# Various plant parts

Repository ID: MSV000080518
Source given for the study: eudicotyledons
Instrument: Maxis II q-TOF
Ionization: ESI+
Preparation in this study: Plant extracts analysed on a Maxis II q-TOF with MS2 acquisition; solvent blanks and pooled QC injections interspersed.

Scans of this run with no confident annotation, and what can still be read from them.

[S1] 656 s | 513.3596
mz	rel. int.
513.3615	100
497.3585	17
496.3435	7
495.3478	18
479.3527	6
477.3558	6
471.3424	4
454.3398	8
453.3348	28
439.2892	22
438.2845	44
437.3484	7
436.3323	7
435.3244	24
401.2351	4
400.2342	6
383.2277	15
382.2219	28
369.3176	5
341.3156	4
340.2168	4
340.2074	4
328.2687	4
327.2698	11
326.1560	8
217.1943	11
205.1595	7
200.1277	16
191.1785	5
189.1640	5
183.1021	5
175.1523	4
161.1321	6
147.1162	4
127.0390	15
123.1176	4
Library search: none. No confident formula. Losses from the precursor: H2O to 495.3478, C2H4O2 to 453.3348. Fragments with one fitting formula: 147.1162 C11H15+.

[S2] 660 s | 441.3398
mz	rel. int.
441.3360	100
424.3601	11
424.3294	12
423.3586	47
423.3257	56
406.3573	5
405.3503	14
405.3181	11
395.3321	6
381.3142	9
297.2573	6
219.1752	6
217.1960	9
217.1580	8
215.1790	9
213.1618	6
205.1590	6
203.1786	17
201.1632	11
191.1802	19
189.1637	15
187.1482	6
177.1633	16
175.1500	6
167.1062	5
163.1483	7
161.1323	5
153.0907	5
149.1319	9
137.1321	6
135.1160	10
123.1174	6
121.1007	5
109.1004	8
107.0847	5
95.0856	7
Tentative composition C29H45O3+.
Annotated peaks: 95.0856 = C7H11+; 107.0847 = C8H11+; 109.1004 = C8H13+; 137.1321 = C10H17+; 153.0907 = C9H13O2+; 167.1062 = C10H15O2+; 177.1633 = C13H21+; 187.1482 = C14H19+; 201.1632 = C15H21+; 205.1590 = C14H21O+; 215.1790 = C16H23+; 217.1580 = C15H21O+; 217.1960 = C16H25+; 219.1752 = C15H23O+; 297.2573 = C22H33+ (loss of C7H12O3); 381.3142 = C27H41O+ (loss of C2H4O2); 395.3321 = C28H43O+ (loss of CH2O2); 423.3257 = C29H43O2+ (loss of H2O); 441.3360 = C29H45O3+ (precursor)

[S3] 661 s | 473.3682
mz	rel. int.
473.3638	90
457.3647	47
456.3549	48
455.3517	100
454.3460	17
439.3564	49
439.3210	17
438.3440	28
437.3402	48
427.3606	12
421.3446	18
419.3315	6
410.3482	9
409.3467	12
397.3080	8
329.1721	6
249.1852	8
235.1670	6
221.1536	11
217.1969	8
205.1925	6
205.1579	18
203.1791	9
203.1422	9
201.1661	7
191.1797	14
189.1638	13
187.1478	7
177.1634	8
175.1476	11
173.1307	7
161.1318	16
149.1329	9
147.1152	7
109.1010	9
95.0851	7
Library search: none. No confident formula. Losses from the precursor: CH2O2 to 427.3606. Fragments with one fitting formula: 109.1010 C8H13+, 95.0851 C7H11+.

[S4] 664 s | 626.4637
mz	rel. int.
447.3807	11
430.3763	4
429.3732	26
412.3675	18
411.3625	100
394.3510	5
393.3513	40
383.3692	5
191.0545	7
Ion C35H64NO8+, likely [M+NH4]+ of C35H60O8; structure open. Some main peaks are unassigned, so the spectrum may be mixed.

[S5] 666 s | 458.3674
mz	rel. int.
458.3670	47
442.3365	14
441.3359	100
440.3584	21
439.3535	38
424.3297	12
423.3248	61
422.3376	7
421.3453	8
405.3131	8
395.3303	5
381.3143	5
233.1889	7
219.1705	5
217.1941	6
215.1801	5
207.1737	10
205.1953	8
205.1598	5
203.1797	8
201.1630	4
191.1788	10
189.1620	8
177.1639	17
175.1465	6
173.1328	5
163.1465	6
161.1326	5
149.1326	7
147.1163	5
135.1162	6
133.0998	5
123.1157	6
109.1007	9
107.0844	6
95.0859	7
Ion C29H48NO3+, likely [M+NH4]+ of C29H44O3; structure open. Likely class: Prenol lipids. A better scan would help confirm this.
Annotated peaks: 95.0859 = C7H11+; 109.1007 = C8H13+; 147.1163 = C11H15+; 173.1328 = C13H17+; 177.1639 = C13H21+; 201.1630 = C15H21+; 205.1598 = C14H21O+; 205.1953 = C15H25+; 207.1737 = C14H23O+; 215.1801 = C16H23+; 217.1941 = C16H25+; 233.1889 = C16H25O+; 381.3143 = C27H41O+ (loss of C2H7NO2); 395.3303 = C28H43O+ (loss of CH5NO2); 405.3131 = C29H41O+ (loss of 2 H2O + NH3); 423.3248 = C29H43O2+ (loss of H2O + NH3); 441.3359 = C29H45O3+ (loss of NH3); 458.3670 = C29H48NO3+ (precursor)

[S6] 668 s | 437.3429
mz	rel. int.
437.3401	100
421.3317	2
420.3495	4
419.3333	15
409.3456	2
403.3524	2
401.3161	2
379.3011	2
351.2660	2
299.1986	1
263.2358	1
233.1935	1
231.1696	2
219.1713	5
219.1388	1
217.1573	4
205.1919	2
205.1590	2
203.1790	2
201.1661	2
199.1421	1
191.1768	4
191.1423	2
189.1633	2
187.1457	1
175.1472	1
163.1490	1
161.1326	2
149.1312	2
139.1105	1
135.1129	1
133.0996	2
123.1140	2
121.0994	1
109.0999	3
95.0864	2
Tentative composition C30H45O2+.

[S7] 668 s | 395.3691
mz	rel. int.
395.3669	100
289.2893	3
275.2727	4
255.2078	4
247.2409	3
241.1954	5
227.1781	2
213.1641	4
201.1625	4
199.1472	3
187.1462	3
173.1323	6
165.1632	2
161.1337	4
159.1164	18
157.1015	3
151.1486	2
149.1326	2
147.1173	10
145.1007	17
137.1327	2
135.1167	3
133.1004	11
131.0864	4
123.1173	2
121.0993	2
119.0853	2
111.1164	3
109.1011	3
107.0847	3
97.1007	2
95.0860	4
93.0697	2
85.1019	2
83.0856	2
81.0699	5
Tentative composition C29H47+.
Annotated peaks: 81.0699 = C6H9+; 83.0856 = C6H11+; 85.1019 = C6H13+; 93.0697 = C7H9+; 95.0860 = C7H11+; 97.1007 = C7H13+; 107.0847 = C8H11+; 109.1011 = C8H13+; 111.1164 = C8H15+; 119.0853 = C9H11+; 131.0864 = C10H11+; 137.1327 = C10H17+; 145.1007 = C11H13+; 147.1173 = C11H15+; 151.1486 = C11H19+; 157.1015 = C12H13+; 159.1164 = C12H15+; 165.1632 = C12H21+; 173.1323 = C13H17+; 199.1472 = C15H19+ (loss of C14H28); 201.1625 = C15H21+ (loss of C14H26); 213.1641 = C16H21+ (loss of C13H26); 227.1781 = C17H23+ (loss of C12H24); 241.1954 = C18H25+ (loss of C11H22); 247.2409 = C18H31+ (loss of C11H16); 275.2727 = C20H35+ (loss of C9H12); 289.2893 = C21H37+ (loss of C8H10); 395.3669 = C29H47+ (precursor)
Candidates, with the chance of each: Ikshusterol, CCC(CCC(C)C1CCC2C3C(O)C=C4CC(O)CCC4(C)C3CCC12C)C(C)C as [M+H-2H2O]+ 0.19; Stigmast-4-ene-3,6-diol, CCC(CCC(C)C1CCC2C3CC(O)C4=CC(O)CCC4(C)C3CCC12C)C(C)C as [M+H-2H2O]+ 0.04; CCC(CCC(C)C1CCC2C3C=CC4=CC=CCC4(C)C3CCC12C)C(C)C as [M+H]+ 0.04; other 0.73

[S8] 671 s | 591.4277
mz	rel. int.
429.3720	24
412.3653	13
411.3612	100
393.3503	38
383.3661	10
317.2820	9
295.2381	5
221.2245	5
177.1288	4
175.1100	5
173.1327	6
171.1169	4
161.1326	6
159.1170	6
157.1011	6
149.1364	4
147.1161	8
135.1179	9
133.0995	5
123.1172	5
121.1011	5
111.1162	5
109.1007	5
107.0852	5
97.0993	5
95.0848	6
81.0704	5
Ion C35H59O7+, likely [M+H]+ of C35H58O7; structure open.
Annotated peaks: 81.0704 = C6H9+; 95.0848 = C7H11+; 107.0852 = C8H11+; 109.1007 = C8H13+; 111.1162 = C8H15+; 147.1161 = C11H15+; 157.1011 = C12H13+; 159.1170 = C12H15+; 171.1169 = C13H15+; 173.1327 = C13H17+; 317.2820 = C22H37O+; 383.3661 = C28H47+; 393.3503 = C29H45+ (loss of C6H14O7); 411.3612 = C29H47O+ (loss of C6H12O6); 429.3720 = C29H49O2+ (loss of C6H10O5)

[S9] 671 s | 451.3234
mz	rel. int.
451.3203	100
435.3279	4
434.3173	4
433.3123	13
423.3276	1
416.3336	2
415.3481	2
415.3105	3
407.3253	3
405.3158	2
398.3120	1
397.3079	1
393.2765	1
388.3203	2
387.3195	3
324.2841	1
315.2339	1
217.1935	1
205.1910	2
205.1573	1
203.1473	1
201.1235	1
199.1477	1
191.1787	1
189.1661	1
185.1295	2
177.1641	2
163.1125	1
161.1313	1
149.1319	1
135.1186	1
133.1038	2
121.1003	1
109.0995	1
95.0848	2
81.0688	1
The ion is C30H43O3+.

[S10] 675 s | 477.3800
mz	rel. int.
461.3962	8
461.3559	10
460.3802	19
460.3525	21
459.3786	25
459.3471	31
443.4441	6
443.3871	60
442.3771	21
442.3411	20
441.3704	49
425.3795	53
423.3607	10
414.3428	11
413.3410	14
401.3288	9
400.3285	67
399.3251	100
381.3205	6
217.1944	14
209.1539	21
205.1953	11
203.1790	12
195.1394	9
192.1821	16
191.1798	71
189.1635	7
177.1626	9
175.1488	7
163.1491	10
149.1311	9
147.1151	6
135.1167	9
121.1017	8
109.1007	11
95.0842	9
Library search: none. No confident formula. Losses from the precursor: NH3 to 460.3525, H2O + NH3 to 442.3411. Fragments with one fitting formula: 109.1007 C8H13+.

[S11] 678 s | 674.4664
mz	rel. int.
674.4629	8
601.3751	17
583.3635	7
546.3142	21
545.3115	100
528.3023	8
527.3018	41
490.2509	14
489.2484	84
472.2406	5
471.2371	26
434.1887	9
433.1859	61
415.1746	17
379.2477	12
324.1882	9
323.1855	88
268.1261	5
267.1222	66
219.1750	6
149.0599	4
Tentatively CC(C)(C)c1cc(CCC(=O)OCC(CO)(CO)COC(=O)CCc2cc(C(C)(C)C)c(O)c(C(C)(C)C)c2)cc(C(C)(C)C)c1O or a related isomer (C39H60O8, [M+NH4]+). Likely class: Benzene and substituted derivatives.
Annotated peaks: 149.0599 = C9H9O2+; 219.1750 = C15H23O+; 267.1222 = C14H19O5+; 323.1855 = C18H27O5+; 379.2477 = C22H35O5+; 433.1859 = C23H29O8+; 489.2484 = C27H37O8+ (loss of C12H27N); 545.3115 = C31H45O8+ (loss of C8H19N); 601.3751 = C35H53O8+ (loss of C4H11N); 674.4629 = C39H64NO8+ (precursor)
Candidates for C39H60O8 [M+NH4]+, with the chance of each: CC(C)(C)c1cc(CCC(=O)OCC(CO)(CO)COC(=O)CCc2cc(C(C)(C)C)c(O)c(C(C)(C)C)c2)cc(C(C)(C)C)c1O 0.43; other 0.57

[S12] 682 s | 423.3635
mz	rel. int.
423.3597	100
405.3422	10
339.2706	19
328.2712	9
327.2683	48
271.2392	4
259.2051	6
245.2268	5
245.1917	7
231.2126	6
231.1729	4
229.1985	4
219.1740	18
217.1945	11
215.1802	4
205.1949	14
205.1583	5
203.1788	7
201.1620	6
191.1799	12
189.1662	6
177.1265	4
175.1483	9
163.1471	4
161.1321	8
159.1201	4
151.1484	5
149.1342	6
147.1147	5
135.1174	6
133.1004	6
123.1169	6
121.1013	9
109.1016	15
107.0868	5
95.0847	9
Tentative composition C30H47O+.
Annotated peaks: 95.0847 = C7H11+; 109.1016 = C8H13+; 151.1484 = C11H19+; 177.1265 = C12H17O+; 205.1583 = C14H21O+; 205.1949 = C15H25+; 215.1802 = C16H23+; 217.1945 = C16H25+; 219.1740 = C15H23O+; 231.1729 = C16H23O+ (loss of C14H24); 245.2268 = C18H29+ (loss of C12H18O); 259.2051 = C18H27O+ (loss of C12H20); 327.2683 = C23H35O+ (loss of C7H12); 423.3597 = C30H47O+ (precursor)

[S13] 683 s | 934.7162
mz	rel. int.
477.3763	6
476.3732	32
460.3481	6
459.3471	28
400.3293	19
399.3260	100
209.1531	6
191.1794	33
Ion C58H96NO8+, likely [2M+NH4]+ of C29H46O4; structure open. Another ion of the same compound would help confirm this.
Annotated peaks: 209.1531 = C13H21O2+; 399.3260 = C27H43O2+; 459.3471 = C29H47O4+; 476.3732 = C29H50NO4+

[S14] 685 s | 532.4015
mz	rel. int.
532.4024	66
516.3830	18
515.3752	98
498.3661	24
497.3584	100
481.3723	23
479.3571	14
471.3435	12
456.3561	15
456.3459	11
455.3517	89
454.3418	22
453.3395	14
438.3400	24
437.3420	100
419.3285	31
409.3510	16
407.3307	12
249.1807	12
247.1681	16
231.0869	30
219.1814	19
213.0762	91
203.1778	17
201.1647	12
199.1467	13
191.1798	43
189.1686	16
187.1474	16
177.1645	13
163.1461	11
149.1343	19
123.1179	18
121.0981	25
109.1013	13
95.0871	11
Tentative composition C32H54NO5+.
Annotated peaks: 109.1013 = C8H13+; 177.1645 = C13H21+; 187.1474 = C14H19+; 201.1647 = C15H21+; 213.0762 = C10H13O5+; 247.1681 = C16H23O2+; 407.3307 = C29H43O+ (loss of C3H11NO4); 419.3285 = C30H43O+ (loss of C2H11NO4); 437.3420 = C30H45O2+ (loss of C2H9NO3); 454.3418 = C30H46O3+•; 455.3517 = C30H47O3+ (loss of C2H7NO2); 456.3459 = C29H46NO3+ (loss of C3H8O2); 515.3752 = C32H51O5+ (loss of NH3); 516.3830 = C32H52O5+•; 532.4024 = C32H54NO5+ (precursor)

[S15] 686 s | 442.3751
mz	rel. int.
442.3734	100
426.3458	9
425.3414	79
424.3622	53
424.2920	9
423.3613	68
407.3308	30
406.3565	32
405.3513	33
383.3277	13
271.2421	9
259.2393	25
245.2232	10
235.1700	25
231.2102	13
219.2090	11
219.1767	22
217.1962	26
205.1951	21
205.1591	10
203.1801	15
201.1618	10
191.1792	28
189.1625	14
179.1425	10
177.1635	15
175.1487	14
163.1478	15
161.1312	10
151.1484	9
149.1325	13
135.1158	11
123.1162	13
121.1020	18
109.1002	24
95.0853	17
Ion C30H49O2+, likely [M+H]+ of C30H48O2; structure open. What was isolated is the M+1 isotope of that ion.

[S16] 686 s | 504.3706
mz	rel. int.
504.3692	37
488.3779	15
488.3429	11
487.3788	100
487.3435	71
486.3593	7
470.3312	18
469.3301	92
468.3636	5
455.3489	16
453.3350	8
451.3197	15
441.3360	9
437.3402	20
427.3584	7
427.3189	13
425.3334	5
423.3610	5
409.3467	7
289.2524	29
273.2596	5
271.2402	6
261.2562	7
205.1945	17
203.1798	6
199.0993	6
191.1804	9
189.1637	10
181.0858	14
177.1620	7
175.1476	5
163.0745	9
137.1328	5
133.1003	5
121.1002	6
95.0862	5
Ion C30H50NO5+, likely [M+NH4]+ of C30H46O5; structure open.
Annotated peaks: 95.0862 = C7H11+; 137.1328 = C10H17+; 163.0745 = C10H11O2+; 181.0858 = C10H13O3+; 205.1945 = C15H25+; 261.2562 = C19H33+; 289.2524 = C20H33O+; 409.3467 = C29H45O+ (loss of CH5NO4); 427.3189 = C28H43O3+ (loss of C2H7NO2); 427.3584 = C29H47O2+ (loss of CH3NO3); 441.3360 = C29H45O3+ (loss of CH5NO2); 451.3197 = C30H43O3+ (loss of 2 H2O + NH3); 469.3301 = C30H45O4+ (loss of H2O + NH3); 486.3593 = C30H48NO4+ (loss of H2O); 487.3435 = C30H47O5+ (loss of NH3); 504.3692 = C30H50NO5+ (precursor)
